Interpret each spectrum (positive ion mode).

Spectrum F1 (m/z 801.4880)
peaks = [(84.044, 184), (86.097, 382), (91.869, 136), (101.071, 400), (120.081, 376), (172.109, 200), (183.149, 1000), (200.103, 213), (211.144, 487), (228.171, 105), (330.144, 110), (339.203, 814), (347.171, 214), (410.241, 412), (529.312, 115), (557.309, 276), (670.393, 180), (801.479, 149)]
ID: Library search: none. No formula scored well. Fragments with one fitting formula: 120.081 C8H10N+, 101.071 C4H9N2O+, 86.097 C5H12N+, 84.044 C4H6NO+. tR 199 s.

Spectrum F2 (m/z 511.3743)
peaks = [(76.039, 46, "C2H6NO2+"), (91.866, 48), (147.116, 33), (158.081, 94, "C7H12NO3+"), (159.117, 62, "C12H15+"), (185.133, 31), (199.148, 52, "C15H19+"), (209.131, 121), (213.164, 50, "C16H21+"), (225.164, 34), (227.143, 93, "C16H19O+"), (319.242, 183), (337.253, 539), (412.285, 1000, "C26H38NO3+"), (430.295, 388, "C26H40NO4+"), (448.307, 121, "C26H42NO5+"), (466.316, 78, "C26H44NO6+")]
ID: Ion C28H51N2O6+, likely [M+NH4]+ of C28H47NO6; structure open. Class: Steroids and steroid derivatives. tR 231 s.
Ranked candidates for C28H47NO6 [M+NH4]+: CCOC(=O)CNC(=O)CCC(C)C1CCC2C3C(O)CC4CC(O)CCC4(C)C3CC(O)C12C, p=30%; not listed, p=70%

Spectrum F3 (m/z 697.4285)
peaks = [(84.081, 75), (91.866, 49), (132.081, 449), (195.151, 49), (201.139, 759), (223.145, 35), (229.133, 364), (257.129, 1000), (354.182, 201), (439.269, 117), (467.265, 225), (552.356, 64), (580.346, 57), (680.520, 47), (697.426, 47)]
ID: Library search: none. No formula scored well. Fragments with one fitting formula: 132.081 C9H10N+, 84.081 C5H10N+. tR 208 s.

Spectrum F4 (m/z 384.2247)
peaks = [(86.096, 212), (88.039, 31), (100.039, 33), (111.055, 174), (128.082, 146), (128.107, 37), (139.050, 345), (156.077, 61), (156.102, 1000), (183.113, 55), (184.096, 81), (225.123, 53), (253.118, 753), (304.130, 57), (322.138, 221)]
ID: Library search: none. No formula scored well. Fragments with one fitting formula: 156.102 C8H14NO2+, 156.077 C6H10N3O2+, 139.050 C6H7N2O2+, 128.082 C5H10N3O+, 111.055 C5H7N2O+, 86.096 C5H12N+. tR 159 s.

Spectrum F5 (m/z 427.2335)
peaks = [(84.081, 182, "C5H10N+"), (86.097, 154, "C5H12N+"), (91.868, 70), (98.096, 260, "C6H12N+"), (114.091, 140, "C6H12NO+"), (144.081, 170, "C10H10N+"), (167.154, 1000, "C10H19N2+"), (173.107, 66, "C11H13N2+"), (181.134, 46, "C10H17N2O+"), (183.150, 118, "C10H19N2O+"), (195.149, 503, "C11H19N2O+"), (211.145, 97, "C11H19N2O2+"), (217.097, 262, "C12H13N2O2+"), (223.144, 541, "C12H19N2O2+"), (286.191, 69, "C17H24N3O+"), (330.181, 149, "C18H24N3O3+"), (396.799, 51), (427.234, 209, "C23H31N4O4+ (precursor)")]
ID: Ion C23H31N4O4+, likely [M+H]+ of C23H30N4O4; structure open. tR 169 s.

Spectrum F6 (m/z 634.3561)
peaks = [(86.097, 800, "C5H12N+"), (91.867, 43), (112.087, 95, "C5H10N3+"), (115.087, 104, "C5H11N2O+"), (128.107, 95, "C7H14NO+"), (136.076, 99, "C8H10NO+"), (156.113, 53, "C7H14N3O+"), (158.093, 46, "C6H12N3O2+"), (175.119, 115, "C6H15N4O2+"), (253.166, 111, "C12H21N4O2+"), (269.186, 32), (271.177, 70, "C12H23N4O3+"), (305.162, 142, "C15H21N4O3+"), (425.287, 59), (443.298, 335, "C20H39N6O5+"), (489.528, 30), (590.366, 1000, "C29H48N7O6+"), (634.354, 51, "C30H48N7O8+ (precursor)")]
ID: Ion C30H48N7O8+, likely [M+H]+ of C30H47N7O8; structure open. Class: Carboxylic acids and derivatives. tR 199 s.

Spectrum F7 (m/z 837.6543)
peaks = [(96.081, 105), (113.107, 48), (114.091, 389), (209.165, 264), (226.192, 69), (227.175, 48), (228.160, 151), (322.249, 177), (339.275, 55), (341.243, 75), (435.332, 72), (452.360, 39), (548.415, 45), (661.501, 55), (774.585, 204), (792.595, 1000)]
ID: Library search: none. No formula scored well. Precursor loses C2H7N to 792.595. Fragments with one fitting formula: 114.091 C6H12NO+, 96.081 C6H10N+. tR 171 s.

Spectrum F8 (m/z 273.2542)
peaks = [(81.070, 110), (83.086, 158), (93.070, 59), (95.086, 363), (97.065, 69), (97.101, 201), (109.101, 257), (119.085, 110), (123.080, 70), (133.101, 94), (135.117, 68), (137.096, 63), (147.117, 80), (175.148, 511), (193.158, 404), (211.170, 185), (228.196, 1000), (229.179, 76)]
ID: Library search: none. Formula candidates: C15H33N2O2+ (score 0.11, explains 71%). Precursor loses C2H7N to 228.196. Fragments with one fitting formula: 109.101 C8H13+, 97.101 C7H13+, 95.086 C7H11+, 83.086 C6H11+, 81.070 C6H9+. tR 245 s.

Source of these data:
Organism: Pseudomonas psychrophila
Mass spectrometer: Q Exactive
Preparation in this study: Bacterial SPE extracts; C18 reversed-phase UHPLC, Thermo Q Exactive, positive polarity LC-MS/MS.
Treatment: 3 mM iron added
Dose: 3 mM
Method: C18 RP, positive, Q Exactive
Dataset: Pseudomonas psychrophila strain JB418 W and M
